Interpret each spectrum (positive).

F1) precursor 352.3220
strong (>30%): 57.0693 [C4H9+] 67.0532 [C5H7+] 81.0696 [C6H9+] 83.0852 [C6H11+] 95.0844 [C7H11+] 109.1001 [C8H13+] 123.1168 [C9H15+] 209.1887 [C14H25O+] 335.2924 [C22H39O2+ (loss of NH3)]
medium (5-30%): 69.0695 [C5H9+] 83.0495 [C5H7O+] 85.0643 [C5H9O+] 111.0792 [C7H11O+] 111.1157 [C8H15+] 127.0756 [C7H11O2+] 127.1146 133.1031 137.1313 [C10H17+] 139.1107 [C9H15O+] 149.1325 [C11H17+] 151.1120 [C10H15O+] 159.1155 [C12H15+] 173.1306 176.9808 179.1766 181.1212 [C11H17O2+] 191.1810 217.1944 220.2097 237.1851 [C15H25O2+] 243.2090 265.2147 [C17H29O2+ (loss of C5H13N)] 311.2534 317.2812 335.8592 352.3197 [C22H42NO2+ (precursor)]
Interpretation: Ion C22H42NO2+, likely [M+NH4]+ of C22H38O2; structure open. Estimated probability 0.79. RT = 8.4 min

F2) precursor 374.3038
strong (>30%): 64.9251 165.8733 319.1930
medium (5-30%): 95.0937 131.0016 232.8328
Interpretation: Composition C22H41NNaO2+; not identified further. Another ion of the same compound would help confirm this. Much of the strong signal is not assigned to this ion. RT = 8.5 min

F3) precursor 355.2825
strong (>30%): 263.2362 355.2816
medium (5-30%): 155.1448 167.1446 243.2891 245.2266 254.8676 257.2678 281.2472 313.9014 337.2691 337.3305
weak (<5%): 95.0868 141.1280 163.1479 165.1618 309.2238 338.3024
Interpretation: Mass differences fit H2O to 337.2691. Fragments with one fitting formula: 163.1479 C12H19+. RT = 8.5 min

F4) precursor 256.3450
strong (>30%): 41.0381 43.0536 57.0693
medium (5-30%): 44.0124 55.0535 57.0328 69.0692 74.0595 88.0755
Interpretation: Fragments with one fitting formula: 55.0535 C4H7+, 43.0536 C3H7+, 41.0381 C3H5+. RT = 8.5 min

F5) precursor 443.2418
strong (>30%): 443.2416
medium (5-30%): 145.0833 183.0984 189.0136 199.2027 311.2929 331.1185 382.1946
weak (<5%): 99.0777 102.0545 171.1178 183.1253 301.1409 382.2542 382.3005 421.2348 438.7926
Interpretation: Ion formula probably C24H36NaO6+. RT = 8.6 min

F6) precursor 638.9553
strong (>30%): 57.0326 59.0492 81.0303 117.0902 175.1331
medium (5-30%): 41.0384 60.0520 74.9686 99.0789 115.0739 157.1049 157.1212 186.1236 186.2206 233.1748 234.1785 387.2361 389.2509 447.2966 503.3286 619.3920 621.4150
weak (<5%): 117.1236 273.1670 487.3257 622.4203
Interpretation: Fragments with one fitting formula: 59.0492 C3H7O+, 57.0326 C3H5O+, 41.0384 C3H5+. RT = 8.6 min

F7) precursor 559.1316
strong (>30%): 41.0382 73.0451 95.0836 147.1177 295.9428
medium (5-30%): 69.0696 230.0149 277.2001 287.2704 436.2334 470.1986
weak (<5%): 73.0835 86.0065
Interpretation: Fragments with one fitting formula: 69.0696 C5H9+, 41.0382 C3H5+. RT = 8.7 min

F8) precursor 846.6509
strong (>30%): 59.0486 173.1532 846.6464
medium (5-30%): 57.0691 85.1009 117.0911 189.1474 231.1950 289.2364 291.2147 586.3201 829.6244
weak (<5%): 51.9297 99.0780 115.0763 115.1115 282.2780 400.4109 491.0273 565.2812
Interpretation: Fragments with one fitting formula: 173.1532 C10H21O2+, 117.0911 C6H13O2+, 115.1115 C7H15O+, 85.1009 C6H13+, 59.0486 C3H7O+, 57.0691 C4H9+. RT = 8.7 min

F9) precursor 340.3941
strong (>30%): 43.0531 [C3H7+] 60.0805 [C3H10N+]
medium (5-30%): 45.0558 55.0533 [C4H7+] 57.0694 [C4H9+] 58.0728 80.0572 168.0796 280.2661 340.3947 [C23H50N+ (precursor)]
weak (<5%): 183.0460
Interpretation: Ion formula probably C23H50N+. Likely class: Organonitrogen compounds. Estimated probability 0.89. RT = 8.7 min

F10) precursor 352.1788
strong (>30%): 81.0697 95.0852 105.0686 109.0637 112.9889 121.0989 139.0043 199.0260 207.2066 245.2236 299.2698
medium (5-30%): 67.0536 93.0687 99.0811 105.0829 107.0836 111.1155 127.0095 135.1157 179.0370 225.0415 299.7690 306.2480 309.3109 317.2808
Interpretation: Fragments with one fitting formula: 135.1157 C10H15+, 95.0852 C7H11+, 81.0697 C6H9+, 67.0536 C5H7+. RT = 8.7 min

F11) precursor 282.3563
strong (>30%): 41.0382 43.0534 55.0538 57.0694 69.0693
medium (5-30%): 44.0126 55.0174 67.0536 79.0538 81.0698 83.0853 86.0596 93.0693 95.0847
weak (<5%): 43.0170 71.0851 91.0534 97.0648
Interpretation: Fragments with one fitting formula: 81.0698 C6H9+, 79.0538 C6H7+, 69.0693 C5H9+, 67.0536 C5H7+, 57.0694 C4H9+, 55.0538 C4H7+, 55.0174 C3H3O+, 43.0534 C3H7+, 41.0382 C3H5+. RT = 8.8 min

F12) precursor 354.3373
strong (>30%): 57.0690 [C4H9+] 67.0535 [C5H7+] 69.0692 [C5H9+] 71.0854 [C5H11+] 81.0696 [C6H9+] 83.0851 [C6H11+] 85.0637 [C5H9O+] 97.0996 109.0997 111.1162 [C8H15+] 149.1301 193.1553 319.2995 [C22H39O+ (loss of H2O + NH3)]
medium (5-30%): 57.0322 69.1003 85.1019 [C6H13+] 93.0700 [C7H9+] 95.0847 [C7H11+] 107.0836 119.0859 [C9H11+] 121.1011 [C9H13+] 123.1175 129.1260 [C8H17O+] 133.1014 [C10H13+] 140.1067 142.1220 147.1179 151.1133 170.1507 177.1627 [C13H21+] 189.1650 193.1938 [C14H25+] 231.2117 235.2019 245.2248 301.2891 [C22H37+ (loss of 2 H2O + NH3)]
Interpretation: Ion formula probably C22H44NO2+. Estimated probability 0.57. RT = 8.8 min

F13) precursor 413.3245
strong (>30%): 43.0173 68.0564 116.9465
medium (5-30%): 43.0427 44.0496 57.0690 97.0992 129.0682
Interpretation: Fragments with one fitting formula: 57.0690 C4H9+, 44.0496 C2H6N+, 43.0173 C2H3O+. RT = 8.8 min

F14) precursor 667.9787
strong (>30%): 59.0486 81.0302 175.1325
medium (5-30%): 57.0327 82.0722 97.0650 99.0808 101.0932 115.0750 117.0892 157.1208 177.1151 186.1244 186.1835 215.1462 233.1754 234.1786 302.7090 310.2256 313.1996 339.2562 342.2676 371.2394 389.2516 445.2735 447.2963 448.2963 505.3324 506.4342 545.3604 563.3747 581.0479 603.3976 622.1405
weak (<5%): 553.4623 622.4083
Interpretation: Fragments with one fitting formula: 115.0750 C6H11O2+, 99.0808 C6H11O+, 97.0650 C6H9O+, 59.0486 C3H7O+, 57.0327 C3H5O+. RT = 8.8 min

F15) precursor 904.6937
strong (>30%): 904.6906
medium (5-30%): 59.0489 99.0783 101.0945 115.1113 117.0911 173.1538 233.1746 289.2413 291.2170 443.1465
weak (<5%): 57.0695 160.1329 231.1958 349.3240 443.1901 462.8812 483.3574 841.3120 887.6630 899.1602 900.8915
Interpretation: Mass differences fit NH3 to 887.6630. Fragments with one fitting formula: 173.1538 C10H21O2+, 160.1329 C8H18NO2+, 117.0911 C6H13O2+, 115.1113 C7H15O+, 59.0489 C3H7O+, 57.0695 C4H9+. RT = 8.9 min

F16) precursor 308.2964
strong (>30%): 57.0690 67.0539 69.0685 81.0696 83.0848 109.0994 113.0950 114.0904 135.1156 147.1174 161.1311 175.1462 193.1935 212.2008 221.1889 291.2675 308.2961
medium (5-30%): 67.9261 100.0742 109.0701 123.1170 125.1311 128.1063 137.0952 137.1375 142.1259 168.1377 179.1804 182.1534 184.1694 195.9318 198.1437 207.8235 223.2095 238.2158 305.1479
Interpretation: Mass differences fit NH3 to 291.2675. Formula candidates: C20H38NO+ 0.80. If right, neutral C20H37NO, [M+H]+. If C20H38NO+: peaks explained: 291.2675 C20H35O+, 238.2158 C15H28NO+, 221.1889 C15H25O+, 212.2008 C13H26NO+, 193.1935 C14H25+, 184.1694 C11H22NO+, 182.1534 C11H20NO+, 168.1377 C10H18NO+, 161.1311 C12H17+, 137.0952 C9H13O+, 135.1156 C10H15+, 128.1063 C7H14NO+, 125.1311 C9H17+, 123.1170 C9H15+, 114.0904 C6H12NO+, 113.0950 C7H13O+, 83.0848 C6H11+, 81.0696 C6H9+, 67.0539 C5H7+, 57.0690 C4H9+. RT = 8.9 min

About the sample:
MS platform: 6545 Q-TOF LC/MS
Run type: blank
Data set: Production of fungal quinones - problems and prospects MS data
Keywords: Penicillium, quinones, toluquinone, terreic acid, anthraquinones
